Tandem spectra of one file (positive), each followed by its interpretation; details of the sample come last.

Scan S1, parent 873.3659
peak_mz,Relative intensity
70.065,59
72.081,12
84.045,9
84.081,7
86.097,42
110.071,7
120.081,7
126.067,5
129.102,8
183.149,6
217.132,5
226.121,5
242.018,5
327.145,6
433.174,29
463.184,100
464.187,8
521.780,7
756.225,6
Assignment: Fragments with one fitting formula: 120.081 C8H10N+, 110.071 C5H8N3+, 86.097 C5H12N+, 84.081 C5H10N+, 84.045 C4H6NO+, 72.081 C4H10N+, 70.065 C4H8N+. Possible markers: 86.097 (leucine or isoleucine immonium), 70.065 (proline immonium). tR 3.7 min.

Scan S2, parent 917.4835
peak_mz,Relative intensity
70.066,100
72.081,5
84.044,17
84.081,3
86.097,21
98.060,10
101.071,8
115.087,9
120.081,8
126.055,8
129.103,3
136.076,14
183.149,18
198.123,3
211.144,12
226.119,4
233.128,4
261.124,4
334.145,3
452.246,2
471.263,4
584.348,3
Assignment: Fragments with one fitting formula: 136.076 C8H10NO+, 126.055 C6H8NO2+, 115.087 C5H11N2O+, 101.071 C4H9N2O+, 98.060 C5H8NO+, 86.097 C5H12N+, 84.044 C4H6NO+, 70.066 C4H8N+. Possible markers: 86.097 (leucine or isoleucine immonium), 84.044 (glutamate or glutamine fragment), 70.066 (proline immonium). tR 3.5 min.

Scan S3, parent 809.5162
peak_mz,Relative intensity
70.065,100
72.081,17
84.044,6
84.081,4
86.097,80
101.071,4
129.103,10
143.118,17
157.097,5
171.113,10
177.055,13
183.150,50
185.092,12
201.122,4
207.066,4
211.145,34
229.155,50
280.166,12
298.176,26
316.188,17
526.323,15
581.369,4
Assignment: [M+H]+ of C39H68N8O10; a weak lead is CCC(C)C(NC(=O)C(N)CO)C(=O)NC(C(=O)N1CCCC1C(=O)NCC(=O)NC(CC(C)C)C(=O)N1CCCC1C(=O)NC(CC(C)C)C(=O)O)C(C)CC or something close to it. Confidence 0.51. tR 3.9 min.

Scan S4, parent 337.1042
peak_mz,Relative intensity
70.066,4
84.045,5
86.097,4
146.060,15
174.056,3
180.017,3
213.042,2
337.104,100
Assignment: Fragments with one fitting formula: 86.097 C5H12N+, 84.045 C4H6NO+, 70.066 C4H8N+. Possible markers: 86.097 (leucine or isoleucine immonium), 84.045 (glutamate or glutamine fragment), 70.066 (proline immonium). Ranked ion formulas (unconfirmed): C15H17N2O7+ (score 0.18, explains 100%). tR 3.7 min.

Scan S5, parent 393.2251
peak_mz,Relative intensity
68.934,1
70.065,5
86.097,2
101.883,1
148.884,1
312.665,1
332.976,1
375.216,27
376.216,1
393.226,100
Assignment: Precursor loses H2O to 375.216. Fragments with one fitting formula: 86.097 C5H12N+, 70.065 C4H8N+. Possible markers: 70.065 (proline immonium). tR 3.9 min.

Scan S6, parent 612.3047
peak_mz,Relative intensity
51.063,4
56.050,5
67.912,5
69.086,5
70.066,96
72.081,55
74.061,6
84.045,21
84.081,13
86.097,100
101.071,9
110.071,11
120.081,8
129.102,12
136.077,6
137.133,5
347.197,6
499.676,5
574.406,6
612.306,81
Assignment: Fragments with one fitting formula: 129.102 C6H13N2O+, 110.071 C5H8N3+, 101.071 C4H9N2O+, 86.097 C5H12N+, 84.081 C5H10N+, 84.045 C4H6NO+, 72.081 C4H10N+, 70.066 C4H8N+. Possible markers: 86.097 (leucine or isoleucine immonium), 84.045 (glutamate or glutamine fragment), 70.066 (proline immonium). tR 3.8 min.

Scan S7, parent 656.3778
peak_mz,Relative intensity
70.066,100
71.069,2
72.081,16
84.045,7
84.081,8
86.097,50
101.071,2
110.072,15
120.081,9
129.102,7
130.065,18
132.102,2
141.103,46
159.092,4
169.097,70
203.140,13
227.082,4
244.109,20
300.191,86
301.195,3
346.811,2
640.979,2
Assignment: Tentative composition C33H50N7O7+. Confidence 0.54. tR 3.8 min.

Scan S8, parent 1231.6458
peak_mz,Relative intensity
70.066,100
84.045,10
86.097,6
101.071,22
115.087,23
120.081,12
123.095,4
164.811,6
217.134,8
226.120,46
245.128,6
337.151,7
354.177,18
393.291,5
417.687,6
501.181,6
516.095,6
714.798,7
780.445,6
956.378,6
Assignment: Fragments with one fitting formula: 120.081 C8H10N+, 115.087 C5H11N2O+, 101.071 C4H9N2O+, 86.097 C5H12N+, 84.045 C4H6NO+, 70.066 C4H8N+. Possible markers: 70.066 (proline immonium). tR 3.8 min.

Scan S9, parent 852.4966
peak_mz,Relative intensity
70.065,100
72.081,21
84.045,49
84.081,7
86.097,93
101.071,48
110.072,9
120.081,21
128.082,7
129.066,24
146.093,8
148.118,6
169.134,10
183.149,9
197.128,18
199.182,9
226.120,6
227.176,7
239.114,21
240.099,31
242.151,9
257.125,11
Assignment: Fragments with one fitting formula: 169.134 C9H17N2O+, 129.066 C5H9N2O2+, 120.081 C8H10N+, 101.071 C4H9N2O+, 86.097 C5H12N+, 84.045 C4H6NO+, 72.081 C4H10N+, 70.065 C4H8N+. Possible markers: 120.081 (phenylalanine immonium), 86.097 (leucine or isoleucine immonium), 84.045 (glutamate or glutamine fragment). tR 3.5 min.

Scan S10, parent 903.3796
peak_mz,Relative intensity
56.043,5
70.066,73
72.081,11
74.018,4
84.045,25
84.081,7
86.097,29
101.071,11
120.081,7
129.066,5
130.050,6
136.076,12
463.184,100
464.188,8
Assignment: [2M+Na]+ of C24H28N2O6; best candidate, uncertain: Diferuloyl putrescine, COc1cc(C=CC(=O)NCCCCNC(=O)C=Cc2ccc(O)c(OC)c2)ccc1O. Another ion of the same compound would help confirm this. Confidence 0.54. tR 3.7 min.

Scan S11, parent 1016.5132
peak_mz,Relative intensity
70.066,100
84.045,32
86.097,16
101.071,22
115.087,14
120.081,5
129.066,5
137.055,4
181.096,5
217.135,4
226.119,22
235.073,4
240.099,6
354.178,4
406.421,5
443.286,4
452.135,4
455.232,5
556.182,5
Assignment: Fragments with one fitting formula: 115.087 C5H11N2O+, 101.071 C4H9N2O+, 86.097 C5H12N+, 84.045 C4H6NO+, 70.066 C4H8N+. Possible markers: 86.097 (leucine or isoleucine immonium), 84.045 (glutamate or glutamine fragment), 70.066 (proline immonium). tR 3.6 min.

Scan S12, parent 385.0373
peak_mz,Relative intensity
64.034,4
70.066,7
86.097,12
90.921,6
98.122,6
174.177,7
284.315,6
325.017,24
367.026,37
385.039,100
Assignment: Precursor loses H2O to 367.026, C2H4O2 to 325.017. Fragments with one fitting formula: 86.097 C5H12N+, 70.066 C4H8N+. Possible markers: 86.097 (leucine or isoleucine immonium), 70.066 (proline immonium). Ranked ion formulas (unconfirmed): C10H13N2O14+ (score 0.21, explains 59%). tR 3.9 min.

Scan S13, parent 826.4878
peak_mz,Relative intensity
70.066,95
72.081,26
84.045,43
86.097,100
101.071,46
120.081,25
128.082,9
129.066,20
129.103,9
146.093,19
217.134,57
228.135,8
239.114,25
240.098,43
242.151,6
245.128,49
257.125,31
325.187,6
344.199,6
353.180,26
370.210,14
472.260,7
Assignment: Fragments with one fitting formula: 129.066 C5H9N2O2+, 128.082 C5H10N3O+, 120.081 C8H10N+, 101.071 C4H9N2O+, 86.097 C5H12N+, 84.045 C4H6NO+, 72.081 C4H10N+, 70.066 C4H8N+. Possible markers: 120.081 (phenylalanine immonium), 86.097 (leucine or isoleucine immonium), 84.045 (glutamate or glutamine fragment). tR 3.6 min.

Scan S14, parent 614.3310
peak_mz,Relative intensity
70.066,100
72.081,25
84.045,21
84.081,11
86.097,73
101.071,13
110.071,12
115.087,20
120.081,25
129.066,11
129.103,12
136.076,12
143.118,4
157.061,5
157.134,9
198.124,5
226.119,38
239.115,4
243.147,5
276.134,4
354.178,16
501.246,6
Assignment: Fragments with one fitting formula: 120.081 C8H10N+, 115.087 C5H11N2O+, 110.071 C5H8N3+, 101.071 C4H9N2O+, 86.097 C5H12N+, 84.045 C4H6NO+, 72.081 C4H10N+, 70.066 C4H8N+. Possible markers: 120.081 (phenylalanine immonium), 86.097 (leucine or isoleucine immonium), 84.045 (glutamate or glutamine fragment). tR 3.5 min.

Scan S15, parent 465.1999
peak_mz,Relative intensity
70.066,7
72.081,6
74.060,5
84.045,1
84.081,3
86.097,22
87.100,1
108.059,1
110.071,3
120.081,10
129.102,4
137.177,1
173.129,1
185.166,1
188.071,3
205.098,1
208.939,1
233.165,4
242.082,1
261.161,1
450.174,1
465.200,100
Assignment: Likely formula C24H30N2O6 ([M+Na]+, ion C24H30N2NaO6+). Another ion of the same compound would help confirm this. Confidence 0.86. tR 3.6 min.

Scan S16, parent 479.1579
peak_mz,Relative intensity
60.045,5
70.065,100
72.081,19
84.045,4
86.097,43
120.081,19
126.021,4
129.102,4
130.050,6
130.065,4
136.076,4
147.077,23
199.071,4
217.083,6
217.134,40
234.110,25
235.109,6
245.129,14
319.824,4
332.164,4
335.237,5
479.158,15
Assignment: [M+K]+ of C24H28N2O6; best candidate, uncertain: Diferuloyl putrescine, COc1cc(C=CC(=O)NCCCCNC(=O)C=Cc2ccc(O)c(OC)c2)ccc1O. Another ion of the same compound would help confirm this. Confidence 0.66. tR 3.7 min.

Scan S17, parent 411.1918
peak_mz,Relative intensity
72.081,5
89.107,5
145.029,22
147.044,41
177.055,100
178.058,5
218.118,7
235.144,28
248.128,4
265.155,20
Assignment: Likely COc1cc(C=CC(=O)NCCCCNC(=O)C=Cc2ccc(O)cc2)ccc1O (C23H26N2O5, [M+H]+). Confidence 0.73. tR 3.6 min.
Possible structures for C23H26N2O5 [M+H]+ (probability): COc1cc(C=CC(=O)NCCCCNC(=O)C=Cc2ccc(O)cc2)ccc1O: 73%; Coumaroyl feruloylputrescine, COc1cc(C=CC(=O)N(CCCCN)C(=O)C=Cc2ccc(O)cc2)ccc1O: 4%; other: 23%

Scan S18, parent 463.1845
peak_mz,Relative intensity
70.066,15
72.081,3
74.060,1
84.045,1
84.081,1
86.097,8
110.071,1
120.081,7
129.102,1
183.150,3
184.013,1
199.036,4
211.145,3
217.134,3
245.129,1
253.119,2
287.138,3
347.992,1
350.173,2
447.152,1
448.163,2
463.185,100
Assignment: Peaks explained: 199.036 C10H8NaO3+, 120.081 C8H10N+, 86.097 C5H12N+, 70.066 C4H8N+. [M+Na]+ of C24H28N2O6; best candidate, uncertain: Diferuloyl putrescine, COc1cc(C=CC(=O)NCCCCNC(=O)C=Cc2ccc(O)c(OC)c2)ccc1O. Class: Cinnamic acids and derivatives. Confidence 0.63. tR 3.5 min.
Possible structures for C24H28N2O6 [M+Na]+ (probability): Diferuloyl putrescine, COc1cc(C=CC(=O)NCCCCNC(=O)C=Cc2ccc(O)c(OC)c2)ccc1O: 63%; COc1ccc(C=CC(=O)NCCCCNC(=O)C=Cc2ccc(OC)c(O)c2)cc1O: 5%; other: 32%

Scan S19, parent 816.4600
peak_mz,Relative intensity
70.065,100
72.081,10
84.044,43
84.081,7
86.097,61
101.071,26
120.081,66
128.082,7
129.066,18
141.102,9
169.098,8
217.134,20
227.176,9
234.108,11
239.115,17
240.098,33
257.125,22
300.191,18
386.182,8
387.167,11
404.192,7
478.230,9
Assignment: Fragments with one fitting formula: 141.102 C7H13N2O+, 129.066 C5H9N2O2+, 120.081 C8H10N+, 101.071 C4H9N2O+, 86.097 C5H12N+, 84.044 C4H6NO+, 72.081 C4H10N+, 70.065 C4H8N+. Possible markers: 120.081 (phenylalanine immonium), 86.097 (leucine or isoleucine immonium), 84.044 (glutamate or glutamine fragment). tR 3.6 min.

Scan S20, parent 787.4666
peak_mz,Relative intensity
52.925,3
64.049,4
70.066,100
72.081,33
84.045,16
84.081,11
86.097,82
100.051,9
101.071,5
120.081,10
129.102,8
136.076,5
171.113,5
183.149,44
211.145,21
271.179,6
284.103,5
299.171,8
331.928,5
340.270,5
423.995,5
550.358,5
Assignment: Likely formula C39H62N8O9 ([M+H]+, ion C39H63N8O9+). This scan alone may not settle the call. Confidence 0.79. tR 3.8 min.

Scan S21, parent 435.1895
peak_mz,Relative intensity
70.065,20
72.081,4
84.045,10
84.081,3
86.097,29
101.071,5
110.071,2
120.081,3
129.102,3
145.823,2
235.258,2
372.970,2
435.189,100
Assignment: Likely formula C23H28N2O5 ([M+Na]+, ion C23H28N2NaO5+). Class: Cinnamic acids and derivatives. Another ion of the same compound would help confirm this. Confidence 0.85. tR 3.5 min.

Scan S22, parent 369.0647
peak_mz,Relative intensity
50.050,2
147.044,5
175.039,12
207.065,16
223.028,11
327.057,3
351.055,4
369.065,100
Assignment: Reads as metal adduct ion. Confidence 0.53. tR 3.9 min.

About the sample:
Organism or sample type: Mus musculus
Instrument: Q Exactive
Preparation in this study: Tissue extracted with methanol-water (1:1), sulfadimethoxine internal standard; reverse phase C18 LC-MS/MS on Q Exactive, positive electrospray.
This injection: extract: methanol-water (1:1); material: stomach; method: reverse phase C18, positive ESI, Q Exactive
Dataset: ABX 3D Mouse Plates 1-16
